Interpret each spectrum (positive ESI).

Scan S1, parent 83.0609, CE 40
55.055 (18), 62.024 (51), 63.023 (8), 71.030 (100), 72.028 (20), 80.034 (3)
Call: Low-mass fragments fit 55.055 C4H7+. No confident formula. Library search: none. The spectrum may be mixed. Observed at 3.0 min.

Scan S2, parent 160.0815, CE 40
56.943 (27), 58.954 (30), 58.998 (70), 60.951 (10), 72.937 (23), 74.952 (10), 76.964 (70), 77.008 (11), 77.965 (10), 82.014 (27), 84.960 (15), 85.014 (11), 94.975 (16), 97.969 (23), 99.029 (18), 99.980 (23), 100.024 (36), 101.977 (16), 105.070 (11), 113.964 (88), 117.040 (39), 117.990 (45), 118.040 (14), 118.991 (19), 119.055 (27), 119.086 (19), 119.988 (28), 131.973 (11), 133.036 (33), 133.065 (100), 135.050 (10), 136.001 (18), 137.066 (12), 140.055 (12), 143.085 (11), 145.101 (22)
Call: Likely magnesium adduct ion: MgC5H14NO3+. Confidence 0.57. Observed at 3.0 min.

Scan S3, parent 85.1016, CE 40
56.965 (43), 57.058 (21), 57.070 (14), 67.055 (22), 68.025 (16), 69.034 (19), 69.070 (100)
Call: Low-mass fragments fit 69.070 C5H9+, 57.070 C4H9+. No confident formula. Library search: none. The spectrum may be mixed. Observed at 3.0 min.

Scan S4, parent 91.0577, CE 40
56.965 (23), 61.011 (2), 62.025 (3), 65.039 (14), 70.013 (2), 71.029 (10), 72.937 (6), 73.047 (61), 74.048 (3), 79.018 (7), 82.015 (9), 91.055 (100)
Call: Reads as siloxane background ion. This scan alone may not settle the call. Confidence 0.93. The spectrum may be mixed. Observed at 3.0 min.

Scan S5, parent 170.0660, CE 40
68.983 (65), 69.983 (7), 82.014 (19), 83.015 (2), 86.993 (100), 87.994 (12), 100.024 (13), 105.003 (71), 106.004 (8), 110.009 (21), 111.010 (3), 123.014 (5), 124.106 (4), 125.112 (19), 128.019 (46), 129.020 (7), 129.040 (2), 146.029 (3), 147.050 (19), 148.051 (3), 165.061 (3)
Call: Likely magnesium adduct ion: MgC6H12NO3+. Confidence 0.86. Observed at 3.0 min.

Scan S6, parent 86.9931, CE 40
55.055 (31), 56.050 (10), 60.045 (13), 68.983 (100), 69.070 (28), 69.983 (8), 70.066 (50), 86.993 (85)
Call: Precursor loses H2O to 68.983. No confident formula. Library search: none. Observed at 3.0 min.

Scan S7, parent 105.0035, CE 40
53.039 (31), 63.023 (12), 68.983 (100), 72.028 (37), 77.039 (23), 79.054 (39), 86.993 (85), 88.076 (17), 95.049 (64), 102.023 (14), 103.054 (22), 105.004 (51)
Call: Precursor loses H2O to 86.993, 2 H2O to 68.983. No confident formula. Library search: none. Observed at 3.0 min.

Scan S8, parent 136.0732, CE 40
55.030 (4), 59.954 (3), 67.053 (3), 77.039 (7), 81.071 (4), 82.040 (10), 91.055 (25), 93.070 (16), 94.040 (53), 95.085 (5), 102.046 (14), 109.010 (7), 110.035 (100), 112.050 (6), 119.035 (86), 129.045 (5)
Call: Low-mass fragments fit 94.040 C4H4N3+, 82.040 C3H4N3+. No confident formula. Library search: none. Observed at 3.0 min.

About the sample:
Organism: Homo sapiens
Acquired on: Thermo Q Exactive HF-X Orbitrap
Material: gastric cancer cells
Genotype: ESRP1 knockdown (shRNA)
Strain: SNU-668 Erastin-resistant
Method: positive ion mode
This injection: sample source: siESRP1_2; chromatography: Reversed phase; ACQUITY UPLC HSS T3 (100 x 2.1 mm, 1.8 µm)
Title: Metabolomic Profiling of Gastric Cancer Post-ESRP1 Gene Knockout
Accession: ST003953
